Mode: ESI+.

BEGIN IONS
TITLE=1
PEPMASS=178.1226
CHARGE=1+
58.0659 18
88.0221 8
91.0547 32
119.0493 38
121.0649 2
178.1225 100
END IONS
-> By mass alone: 121.0649 C8H9O+, 91.0547 C7H7+. Formula: undetermined. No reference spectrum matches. Retention 2.5 min.

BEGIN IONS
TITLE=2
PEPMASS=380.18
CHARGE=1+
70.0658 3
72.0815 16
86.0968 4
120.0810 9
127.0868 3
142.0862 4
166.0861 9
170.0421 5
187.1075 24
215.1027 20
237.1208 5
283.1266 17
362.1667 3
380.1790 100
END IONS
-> By mass alone: 142.0862 C7H12NO2+, 127.0868 C6H11N2O+, 120.0810 C8H10N+, 86.0968 C5H12N+. Formula: undetermined. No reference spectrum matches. Retention 2.1 min.

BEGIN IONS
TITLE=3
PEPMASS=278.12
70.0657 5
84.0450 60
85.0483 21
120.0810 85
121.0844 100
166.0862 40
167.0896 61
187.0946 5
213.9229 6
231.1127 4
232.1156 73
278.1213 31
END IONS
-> By mass alone: 120.0810 C8H10N+, 84.0450 C4H6NO+. Formula: undetermined. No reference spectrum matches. Retention 2.0 min.

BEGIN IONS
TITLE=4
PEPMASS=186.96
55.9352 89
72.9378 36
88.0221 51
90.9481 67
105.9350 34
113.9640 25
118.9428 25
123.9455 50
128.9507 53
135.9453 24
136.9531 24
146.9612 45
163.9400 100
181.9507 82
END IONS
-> Reads as inorganic or metal-containing ion. Retention 2.1 min.

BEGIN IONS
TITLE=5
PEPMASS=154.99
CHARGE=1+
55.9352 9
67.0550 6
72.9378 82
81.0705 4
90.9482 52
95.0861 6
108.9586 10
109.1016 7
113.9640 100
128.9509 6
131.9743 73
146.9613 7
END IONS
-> Reads as inorganic or metal-containing ion. Retention 2.6 min.

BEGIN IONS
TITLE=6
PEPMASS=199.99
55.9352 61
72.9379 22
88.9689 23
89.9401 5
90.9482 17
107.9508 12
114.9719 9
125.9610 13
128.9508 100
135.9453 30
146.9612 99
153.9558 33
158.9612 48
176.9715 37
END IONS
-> Reads as inorganic or metal-containing ion. Retention 2.4 min.

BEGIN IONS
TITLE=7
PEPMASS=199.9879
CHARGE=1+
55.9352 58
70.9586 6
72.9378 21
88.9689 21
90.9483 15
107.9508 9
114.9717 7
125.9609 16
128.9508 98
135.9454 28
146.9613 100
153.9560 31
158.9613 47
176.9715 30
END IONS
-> Reads as inorganic or metal-containing ion. Retention 2.7 min.

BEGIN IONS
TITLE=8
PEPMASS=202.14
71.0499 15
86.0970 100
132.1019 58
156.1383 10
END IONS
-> Formula: undetermined. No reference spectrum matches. Retention 2.5 min.

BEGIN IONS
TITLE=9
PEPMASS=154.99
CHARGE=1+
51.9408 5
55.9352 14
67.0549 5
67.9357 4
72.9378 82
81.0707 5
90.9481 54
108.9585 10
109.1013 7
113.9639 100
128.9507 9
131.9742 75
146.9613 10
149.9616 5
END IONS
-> Reads as inorganic or metal-containing ion. Retention 2.2 min.

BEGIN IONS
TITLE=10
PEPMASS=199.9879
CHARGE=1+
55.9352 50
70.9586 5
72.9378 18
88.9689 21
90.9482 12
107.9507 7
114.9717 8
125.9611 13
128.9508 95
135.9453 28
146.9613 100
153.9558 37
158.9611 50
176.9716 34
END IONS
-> Reads as inorganic or metal-containing ion. Retention 2.2 min.

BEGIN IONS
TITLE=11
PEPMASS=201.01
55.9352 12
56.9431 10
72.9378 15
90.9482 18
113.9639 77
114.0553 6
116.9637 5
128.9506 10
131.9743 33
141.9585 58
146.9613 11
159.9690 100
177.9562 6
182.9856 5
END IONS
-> Reads as inorganic or metal-containing ion. Retention 2.5 min.

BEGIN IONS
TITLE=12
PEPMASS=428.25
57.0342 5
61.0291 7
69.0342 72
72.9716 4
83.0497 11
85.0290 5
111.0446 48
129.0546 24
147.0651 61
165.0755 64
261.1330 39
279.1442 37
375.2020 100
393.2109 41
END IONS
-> By mass alone: 129.0546 C6H9O3+, 111.0446 C6H7O2+, 85.0290 C4H5O2+, 83.0497 C5H7O+. Formula: undetermined. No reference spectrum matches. Retention 2.5 min.

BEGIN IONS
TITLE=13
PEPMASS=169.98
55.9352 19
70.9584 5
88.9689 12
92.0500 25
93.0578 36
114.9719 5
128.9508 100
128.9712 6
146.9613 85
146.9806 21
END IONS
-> Reads as inorganic or metal-containing ion. Retention 2.6 min.

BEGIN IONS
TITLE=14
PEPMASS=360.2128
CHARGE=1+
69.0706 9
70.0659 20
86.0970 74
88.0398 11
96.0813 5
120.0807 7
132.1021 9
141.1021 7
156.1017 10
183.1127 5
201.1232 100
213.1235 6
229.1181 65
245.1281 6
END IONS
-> By mass alone: 141.1021 C7H13N2O+, 132.1021 C6H14NO2+, 120.0807 C8H10N+, 96.0813 C6H10N+, 88.0398 C3H6NO2+, 86.0970 C5H12N+. Formula: undetermined. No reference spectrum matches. Retention 2.2 min.

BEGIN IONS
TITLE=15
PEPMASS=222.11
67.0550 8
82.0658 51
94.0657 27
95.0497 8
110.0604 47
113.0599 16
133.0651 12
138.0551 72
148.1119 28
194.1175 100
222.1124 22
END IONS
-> By mass alone: 113.0599 C6H9O2+, 110.0604 C6H8NO+, 95.0497 C6H7O+, 94.0657 C6H8N+. Formula: undetermined. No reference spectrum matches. Retention 2.7 min.

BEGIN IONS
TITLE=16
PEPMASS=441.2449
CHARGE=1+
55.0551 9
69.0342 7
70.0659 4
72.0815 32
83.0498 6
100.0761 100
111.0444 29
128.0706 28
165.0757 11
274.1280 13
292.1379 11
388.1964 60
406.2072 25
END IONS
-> By mass alone: 128.0706 C6H10NO2+, 111.0444 C6H7O2+, 100.0761 C5H10NO+. Formula: undetermined. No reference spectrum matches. Retention 2.3 min.

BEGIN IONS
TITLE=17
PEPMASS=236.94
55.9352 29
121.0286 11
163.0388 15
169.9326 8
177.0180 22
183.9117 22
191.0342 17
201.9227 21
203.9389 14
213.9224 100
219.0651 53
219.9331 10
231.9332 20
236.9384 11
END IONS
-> Reads as inorganic or metal-containing ion. Retention 2.5 min.

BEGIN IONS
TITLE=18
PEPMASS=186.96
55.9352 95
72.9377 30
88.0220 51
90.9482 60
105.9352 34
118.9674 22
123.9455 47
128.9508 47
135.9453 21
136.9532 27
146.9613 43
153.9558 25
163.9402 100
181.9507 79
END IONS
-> Reads as inorganic or metal-containing ion. Retention 2.5 min.

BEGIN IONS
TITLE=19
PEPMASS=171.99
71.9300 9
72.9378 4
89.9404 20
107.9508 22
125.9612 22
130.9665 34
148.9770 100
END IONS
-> Reads as inorganic or metal-containing ion. Retention 2.7 min.

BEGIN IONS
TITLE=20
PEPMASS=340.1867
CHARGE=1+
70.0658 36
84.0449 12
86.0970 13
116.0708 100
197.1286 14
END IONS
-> By mass alone: 116.0708 C5H10NO2+, 86.0970 C5H12N+, 84.0449 C4H6NO+. Formula: undetermined. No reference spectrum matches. Retention 2.2 min.

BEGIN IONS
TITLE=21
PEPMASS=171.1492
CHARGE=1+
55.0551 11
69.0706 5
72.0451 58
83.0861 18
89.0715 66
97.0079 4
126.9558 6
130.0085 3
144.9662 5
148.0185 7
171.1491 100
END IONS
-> By mass alone: 89.0715 C3H9N2O+, 83.0861 C6H11+. Formula: undetermined. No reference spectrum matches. Retention 2.7 min.

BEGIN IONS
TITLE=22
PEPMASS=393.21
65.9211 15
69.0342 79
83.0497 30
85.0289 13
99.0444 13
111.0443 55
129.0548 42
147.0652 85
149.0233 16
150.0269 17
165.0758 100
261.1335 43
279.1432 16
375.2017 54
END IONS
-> By mass alone: 165.0758 C6H13O5+, 149.0233 C8H5O3+, 147.0652 C6H11O4+, 129.0548 C6H9O3+, 111.0443 C6H7O2+, 99.0444 C5H7O2+, 85.0289 C4H5O2+, 83.0497 C5H7O+. Formula: undetermined. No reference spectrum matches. Retention 2.5 min.

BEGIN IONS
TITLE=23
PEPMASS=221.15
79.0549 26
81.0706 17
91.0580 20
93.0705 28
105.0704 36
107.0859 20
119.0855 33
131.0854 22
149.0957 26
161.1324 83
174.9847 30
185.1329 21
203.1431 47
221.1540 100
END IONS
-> Formula: undetermined. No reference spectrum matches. Retention 2.8 min.

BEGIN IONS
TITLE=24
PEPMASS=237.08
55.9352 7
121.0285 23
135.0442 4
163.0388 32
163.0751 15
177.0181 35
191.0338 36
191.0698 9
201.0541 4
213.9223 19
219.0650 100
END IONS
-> Likely calcium adduct ion: CaC8H20NO2Cl+. Retention 2.4 min.

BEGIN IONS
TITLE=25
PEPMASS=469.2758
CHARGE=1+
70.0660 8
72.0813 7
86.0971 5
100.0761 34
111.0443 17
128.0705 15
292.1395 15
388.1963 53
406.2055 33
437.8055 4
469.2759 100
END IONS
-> By mass alone: 128.0705 C6H10NO2+, 111.0443 C6H7O2+, 100.0761 C5H10NO+, 72.0813 C4H10N+. Formula: undetermined. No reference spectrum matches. Retention 2.3 min.

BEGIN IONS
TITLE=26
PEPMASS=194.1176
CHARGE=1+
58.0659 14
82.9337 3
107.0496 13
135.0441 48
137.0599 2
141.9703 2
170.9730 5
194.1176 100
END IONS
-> By mass alone: 137.0599 C8H9O2+, 107.0496 C7H7O+. Formula: undetermined. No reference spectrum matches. Retention 2.7 min.

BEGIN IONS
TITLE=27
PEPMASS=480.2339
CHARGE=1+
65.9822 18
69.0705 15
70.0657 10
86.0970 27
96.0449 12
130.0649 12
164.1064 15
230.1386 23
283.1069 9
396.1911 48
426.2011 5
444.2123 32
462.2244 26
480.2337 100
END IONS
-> By mass alone: 130.0649 C9H8N+, 96.0449 C5H6NO+, 86.0970 C5H12N+, 70.0657 C4H8N+, 69.0705 C5H9+. Formula: undetermined. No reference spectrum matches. Retention 2.0 min.

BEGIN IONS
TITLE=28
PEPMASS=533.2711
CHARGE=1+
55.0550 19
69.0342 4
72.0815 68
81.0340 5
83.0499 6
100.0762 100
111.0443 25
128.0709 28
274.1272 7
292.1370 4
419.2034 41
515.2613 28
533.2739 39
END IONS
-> By mass alone: 128.0709 C6H10NO2+, 111.0443 C6H7O2+, 100.0762 C5H10NO+, 81.0340 C5H5O+. Formula: undetermined. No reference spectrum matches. Retention 2.8 min.

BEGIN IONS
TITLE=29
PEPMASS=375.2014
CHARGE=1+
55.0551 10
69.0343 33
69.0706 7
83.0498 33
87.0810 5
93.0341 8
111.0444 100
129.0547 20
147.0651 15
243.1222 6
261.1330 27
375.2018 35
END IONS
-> By mass alone: 147.0651 C6H11O4+, 129.0547 C6H9O3+, 111.0444 C6H7O2+, 93.0341 C6H5O+, 83.0498 C5H7O+. Formula: undetermined. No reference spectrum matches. Retention 2.5 min.

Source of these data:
Organism or sample type: Cladosporium
Instrument: Q Exactive Plus
Preparation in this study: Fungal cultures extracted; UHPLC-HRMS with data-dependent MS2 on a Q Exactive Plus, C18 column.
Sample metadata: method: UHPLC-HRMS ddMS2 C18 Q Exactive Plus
Data set: environmental fungi dataset 01
